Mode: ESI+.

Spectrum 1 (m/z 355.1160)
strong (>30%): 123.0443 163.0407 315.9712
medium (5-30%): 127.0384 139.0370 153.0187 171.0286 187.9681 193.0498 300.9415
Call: Tentative composition C20H19O6+. This scan alone may not settle the call. Much of the strong signal is not assigned to this ion. RT 128 s.

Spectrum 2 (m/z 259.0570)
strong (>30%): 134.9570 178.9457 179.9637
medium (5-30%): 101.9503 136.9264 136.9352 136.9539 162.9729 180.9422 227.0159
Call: Likely inorganic or metal-containing ion. This scan alone may not settle the call. RT 78 s.

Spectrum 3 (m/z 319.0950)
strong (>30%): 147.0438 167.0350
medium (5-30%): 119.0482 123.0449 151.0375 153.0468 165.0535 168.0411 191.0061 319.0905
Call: Tentative composition C20H15O4+. This scan alone may not settle the call. RT 216 s.
Peak assignments: m/z 119.0482 C8H7O+ | m/z 123.0449 C7H7O2+ | m/z 147.0438 C9H7O2+ | m/z 151.0375 C8H7O3+ | m/z 165.0535 C9H9O3+ | m/z 167.0350 C8H7O4+

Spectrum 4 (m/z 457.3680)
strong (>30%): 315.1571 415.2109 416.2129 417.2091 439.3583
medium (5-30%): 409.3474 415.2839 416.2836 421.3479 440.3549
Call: Tentative composition C30H49O3+. This scan alone may not settle the call. RT 590 s.

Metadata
Organism: Camellia sinensis
This injection: material: green tea
Study: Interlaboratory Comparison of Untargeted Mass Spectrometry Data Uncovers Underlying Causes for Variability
